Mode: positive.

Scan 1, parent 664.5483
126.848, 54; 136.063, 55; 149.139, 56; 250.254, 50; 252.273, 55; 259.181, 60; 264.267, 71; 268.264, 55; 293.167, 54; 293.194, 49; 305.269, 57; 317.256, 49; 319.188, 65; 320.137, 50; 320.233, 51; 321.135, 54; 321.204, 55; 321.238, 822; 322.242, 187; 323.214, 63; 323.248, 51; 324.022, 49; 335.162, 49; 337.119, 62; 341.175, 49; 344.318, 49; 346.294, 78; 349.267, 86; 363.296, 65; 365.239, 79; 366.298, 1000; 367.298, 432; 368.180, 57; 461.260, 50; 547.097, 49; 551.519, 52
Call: Tentative composition C40H74NO6+. A better scan would help confirm this. Some main peaks are unassigned, so the spectrum may be mixed. Elutes at 466 s.

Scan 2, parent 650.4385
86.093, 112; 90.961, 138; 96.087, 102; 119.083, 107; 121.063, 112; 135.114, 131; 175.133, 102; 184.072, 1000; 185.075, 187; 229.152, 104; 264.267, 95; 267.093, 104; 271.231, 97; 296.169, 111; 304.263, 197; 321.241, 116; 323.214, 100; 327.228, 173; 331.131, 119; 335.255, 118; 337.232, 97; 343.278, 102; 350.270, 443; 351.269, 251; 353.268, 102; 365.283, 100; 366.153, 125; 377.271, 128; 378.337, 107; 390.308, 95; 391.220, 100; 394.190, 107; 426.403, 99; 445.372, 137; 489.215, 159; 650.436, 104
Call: Tentatively the lipid PC 25:1;O (C33H64NO9P, [M+H]+). Estimated probability 0.65. Elutes at 475 s.
Fragment ions: 650.436 = C33H65NO9P+ precursor; 378.337 = C24H44NO2+; 365.283 = C19H42O4P+; 353.268 = C21H37O4+; 351.269 = C25H35O+; 350.270 = C21H36NO3+; 327.228 = C15H36O5P+; 321.241 = C20H33O3+; 304.263 = C20H34NO+; 264.267 = C18H34N+; 175.133 = C9H19O3+

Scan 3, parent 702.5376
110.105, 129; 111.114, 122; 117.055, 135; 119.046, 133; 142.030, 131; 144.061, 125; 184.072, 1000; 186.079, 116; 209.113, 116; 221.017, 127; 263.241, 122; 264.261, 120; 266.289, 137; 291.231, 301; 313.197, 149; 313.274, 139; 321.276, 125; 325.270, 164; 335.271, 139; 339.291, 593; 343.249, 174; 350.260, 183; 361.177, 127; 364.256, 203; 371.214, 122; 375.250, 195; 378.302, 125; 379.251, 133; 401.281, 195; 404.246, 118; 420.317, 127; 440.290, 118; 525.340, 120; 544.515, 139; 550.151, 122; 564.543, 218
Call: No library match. No confident formula. Low-mass fragments fit 117.055 C5H9O3+. Elutes at 475 s.

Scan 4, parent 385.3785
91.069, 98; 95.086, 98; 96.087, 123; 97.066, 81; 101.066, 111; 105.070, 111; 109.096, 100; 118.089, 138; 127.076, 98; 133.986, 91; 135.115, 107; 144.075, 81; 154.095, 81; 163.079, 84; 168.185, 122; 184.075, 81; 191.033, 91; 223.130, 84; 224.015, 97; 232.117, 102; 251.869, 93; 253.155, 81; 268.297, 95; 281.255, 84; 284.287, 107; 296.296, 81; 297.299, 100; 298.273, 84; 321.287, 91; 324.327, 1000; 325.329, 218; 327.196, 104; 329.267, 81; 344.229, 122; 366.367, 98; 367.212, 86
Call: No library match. Formula candidates: C23H49N2O2+ 0.08. Low-mass fragments fit 127.076 C7H11O2+, 105.070 C8H9+, 95.086 C7H11+. Elutes at 476 s.

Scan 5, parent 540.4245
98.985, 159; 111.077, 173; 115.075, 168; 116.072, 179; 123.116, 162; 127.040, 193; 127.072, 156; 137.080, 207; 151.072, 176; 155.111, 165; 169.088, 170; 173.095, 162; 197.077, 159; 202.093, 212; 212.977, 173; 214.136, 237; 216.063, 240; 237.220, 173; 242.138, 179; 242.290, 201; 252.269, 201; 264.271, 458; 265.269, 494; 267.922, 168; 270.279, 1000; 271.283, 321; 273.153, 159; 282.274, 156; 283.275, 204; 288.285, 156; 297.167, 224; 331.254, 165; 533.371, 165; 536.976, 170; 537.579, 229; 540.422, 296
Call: Tentative composition C31H58NO6+. A better scan would help confirm this. Some main peaks are unassigned, so the spectrum may be mixed. Elutes at 486 s.

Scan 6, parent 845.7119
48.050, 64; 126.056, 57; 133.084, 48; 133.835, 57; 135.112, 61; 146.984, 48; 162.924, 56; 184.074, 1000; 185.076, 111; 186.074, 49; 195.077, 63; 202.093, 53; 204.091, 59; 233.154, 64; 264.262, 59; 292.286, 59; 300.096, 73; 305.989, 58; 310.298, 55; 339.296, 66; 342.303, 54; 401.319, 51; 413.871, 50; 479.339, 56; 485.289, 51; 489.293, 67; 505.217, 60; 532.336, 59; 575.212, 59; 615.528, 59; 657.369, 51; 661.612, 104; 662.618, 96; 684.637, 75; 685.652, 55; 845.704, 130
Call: Tentatively the lipid PC O-40:2 (C48H94NO7P, [M+NH4]+). Estimated probability 0.65. Elutes at 489 s.
Fragment ions: 845.704 = C48H98N2O7P+ precursor; 662.618 = C39H85NO4P+; 233.154 = C15H21O2+; 146.984 = C4H4O4P+; 135.112 = C5H15N2O2+

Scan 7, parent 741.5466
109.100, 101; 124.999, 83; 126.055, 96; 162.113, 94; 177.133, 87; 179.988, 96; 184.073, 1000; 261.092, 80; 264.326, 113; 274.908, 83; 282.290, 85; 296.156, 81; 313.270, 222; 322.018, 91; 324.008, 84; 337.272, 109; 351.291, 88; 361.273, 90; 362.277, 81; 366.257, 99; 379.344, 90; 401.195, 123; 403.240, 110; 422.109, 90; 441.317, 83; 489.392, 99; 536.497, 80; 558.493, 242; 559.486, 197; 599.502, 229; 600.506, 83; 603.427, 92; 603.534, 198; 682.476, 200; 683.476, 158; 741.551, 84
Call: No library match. No confident formula. Mass differences fit C3H9N to 682.476. Low-mass fragments fit 162.113 C7H16NO3+. Elutes at 500 s.

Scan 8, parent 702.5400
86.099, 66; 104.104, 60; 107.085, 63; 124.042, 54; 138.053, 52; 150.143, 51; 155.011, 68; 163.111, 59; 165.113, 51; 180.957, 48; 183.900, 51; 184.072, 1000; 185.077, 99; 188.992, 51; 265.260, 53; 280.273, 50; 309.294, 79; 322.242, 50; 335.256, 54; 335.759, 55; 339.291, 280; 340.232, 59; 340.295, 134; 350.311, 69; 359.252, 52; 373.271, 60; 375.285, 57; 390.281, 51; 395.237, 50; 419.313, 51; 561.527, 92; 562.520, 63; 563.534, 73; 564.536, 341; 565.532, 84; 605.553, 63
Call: Tentative composition C39H77NO7P+. Estimated probability 0.58. Elutes at 516 s.
Fragment ions: 605.553 = C39H73O4+ (loss of H4NO3P); 564.536 = C36H70NO3+; 562.520 = C36H68NO3+; 561.527 = C37H69O3+; 373.271 = C24H37O3+; 335.256 = C21H35O3+; 165.113 = C7H17O4+; 163.111 = C11H15O+; 155.011 = C3H8O5P+; 107.085 = C8H11+

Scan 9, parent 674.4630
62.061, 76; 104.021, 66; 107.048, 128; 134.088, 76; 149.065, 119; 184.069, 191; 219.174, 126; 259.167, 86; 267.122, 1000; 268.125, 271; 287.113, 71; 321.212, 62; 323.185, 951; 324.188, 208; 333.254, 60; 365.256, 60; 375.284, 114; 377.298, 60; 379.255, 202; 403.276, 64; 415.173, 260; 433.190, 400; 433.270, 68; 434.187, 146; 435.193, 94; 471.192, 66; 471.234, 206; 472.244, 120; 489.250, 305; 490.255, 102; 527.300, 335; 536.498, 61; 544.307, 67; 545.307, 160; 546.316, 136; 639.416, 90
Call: Tentative composition C39H64NO8+. Estimated probability 0.78. Elutes at 517 s.
Fragment ions: 546.316 = C31H46O8+•; 545.307 = C31H45O8+; 489.250 = C27H37O8+; 472.244 = C27H36O7+•; 323.185 = C18H27O5+; 287.113 = C13H19O7+; 267.122 = C14H19O5+; 219.174 = C15H23O+

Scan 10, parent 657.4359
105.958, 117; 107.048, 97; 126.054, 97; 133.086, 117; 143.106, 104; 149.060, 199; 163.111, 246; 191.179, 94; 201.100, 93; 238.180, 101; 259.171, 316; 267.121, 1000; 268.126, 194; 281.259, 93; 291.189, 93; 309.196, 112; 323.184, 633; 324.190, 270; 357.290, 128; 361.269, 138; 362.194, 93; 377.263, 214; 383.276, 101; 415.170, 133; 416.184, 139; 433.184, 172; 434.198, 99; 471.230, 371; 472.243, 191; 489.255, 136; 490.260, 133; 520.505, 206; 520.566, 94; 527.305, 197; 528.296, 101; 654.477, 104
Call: Tentative composition C39H61O8+. A better scan would help confirm this. Elutes at 518 s.

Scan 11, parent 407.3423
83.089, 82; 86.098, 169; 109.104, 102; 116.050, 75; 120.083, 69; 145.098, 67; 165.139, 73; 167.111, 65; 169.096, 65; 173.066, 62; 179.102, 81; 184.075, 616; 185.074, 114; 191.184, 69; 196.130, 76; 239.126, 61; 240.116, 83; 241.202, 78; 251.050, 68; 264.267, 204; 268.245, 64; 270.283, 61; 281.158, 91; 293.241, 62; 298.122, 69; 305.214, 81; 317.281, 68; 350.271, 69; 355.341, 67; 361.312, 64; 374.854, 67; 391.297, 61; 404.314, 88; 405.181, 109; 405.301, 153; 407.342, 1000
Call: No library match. No confident formula. Low-mass fragments fit 165.139 C10H17N2+. Elutes at 525 s.

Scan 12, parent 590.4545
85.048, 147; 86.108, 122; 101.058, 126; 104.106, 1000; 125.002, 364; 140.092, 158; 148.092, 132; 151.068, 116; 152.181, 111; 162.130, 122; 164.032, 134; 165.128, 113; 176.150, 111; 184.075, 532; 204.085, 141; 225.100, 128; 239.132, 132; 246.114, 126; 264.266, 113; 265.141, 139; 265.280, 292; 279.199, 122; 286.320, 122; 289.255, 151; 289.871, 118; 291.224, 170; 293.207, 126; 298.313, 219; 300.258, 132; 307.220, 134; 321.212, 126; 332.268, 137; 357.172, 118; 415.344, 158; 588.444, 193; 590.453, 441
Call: Tentative composition C32H65NO6P+. Elutes at 525 s.

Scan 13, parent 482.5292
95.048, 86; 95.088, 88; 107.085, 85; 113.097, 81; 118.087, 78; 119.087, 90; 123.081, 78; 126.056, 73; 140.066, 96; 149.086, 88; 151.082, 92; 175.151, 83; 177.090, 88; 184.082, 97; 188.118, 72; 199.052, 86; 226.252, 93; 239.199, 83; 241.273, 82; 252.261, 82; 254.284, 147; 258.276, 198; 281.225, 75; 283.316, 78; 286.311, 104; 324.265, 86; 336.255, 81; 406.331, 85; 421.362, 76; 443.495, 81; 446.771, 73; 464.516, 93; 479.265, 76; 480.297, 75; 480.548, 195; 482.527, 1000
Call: Composition C32H68NO+; not identified further. A better scan would help confirm this. Elutes at 531 s.

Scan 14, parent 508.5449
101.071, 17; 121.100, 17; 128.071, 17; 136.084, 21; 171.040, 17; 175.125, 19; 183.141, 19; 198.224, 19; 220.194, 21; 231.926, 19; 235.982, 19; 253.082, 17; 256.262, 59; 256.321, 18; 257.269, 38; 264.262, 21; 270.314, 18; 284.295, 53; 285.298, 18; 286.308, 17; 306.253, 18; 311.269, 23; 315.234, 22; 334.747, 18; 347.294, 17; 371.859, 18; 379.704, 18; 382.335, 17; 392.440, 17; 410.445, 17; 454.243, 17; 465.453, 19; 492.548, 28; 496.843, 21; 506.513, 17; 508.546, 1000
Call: Tentative composition C34H70NO+. Elutes at 534 s.

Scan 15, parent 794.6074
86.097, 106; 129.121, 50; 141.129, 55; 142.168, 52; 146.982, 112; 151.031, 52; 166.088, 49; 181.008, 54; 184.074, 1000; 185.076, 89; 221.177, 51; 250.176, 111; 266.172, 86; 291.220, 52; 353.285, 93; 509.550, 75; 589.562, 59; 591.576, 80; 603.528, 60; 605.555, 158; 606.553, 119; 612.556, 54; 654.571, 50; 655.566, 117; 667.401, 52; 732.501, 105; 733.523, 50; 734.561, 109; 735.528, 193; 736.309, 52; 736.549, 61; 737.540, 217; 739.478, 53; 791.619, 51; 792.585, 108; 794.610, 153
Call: Likely the lipid PC O-38:5 (C46H84NO7P, [M+H]+). Estimated probability 0.75. Elutes at 543 s.
Fragment ions: 794.610 = C46H85NO7P+ precursor; 735.528 = C43H76O7P+ (loss of C3H9N); 734.561 = C44H79O6P+•; 655.566 = C43H75O4+; 605.555 = C42H71NO+•; 353.285 = C25H37O+; 86.097 = C5H12N+

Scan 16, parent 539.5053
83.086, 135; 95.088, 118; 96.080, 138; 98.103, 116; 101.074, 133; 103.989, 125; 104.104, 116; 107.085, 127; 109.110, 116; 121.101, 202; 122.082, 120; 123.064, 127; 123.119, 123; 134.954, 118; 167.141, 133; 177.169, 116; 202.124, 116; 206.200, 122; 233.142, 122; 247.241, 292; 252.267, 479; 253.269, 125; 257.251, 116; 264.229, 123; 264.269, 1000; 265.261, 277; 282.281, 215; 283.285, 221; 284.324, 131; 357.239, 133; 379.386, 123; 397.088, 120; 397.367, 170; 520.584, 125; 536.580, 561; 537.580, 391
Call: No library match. No confident formula. Low-mass fragments fit 122.082 C4H12NO3+, 121.101 C9H13+, 83.086 C6H11+. Elutes at 546 s.

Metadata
Study organism: Pseudomonas aeruginosa group
Mass spectrometer: maXis
Study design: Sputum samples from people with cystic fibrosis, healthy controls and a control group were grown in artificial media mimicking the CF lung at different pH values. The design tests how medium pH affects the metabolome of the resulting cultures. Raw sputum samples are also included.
Sample metadata: material: sputum culture in artificial CF medium; health: cystic fibrosis; setting: pH 6.5
Dataset: WinCF pH Experiments
Keywords: cystic fibrosis
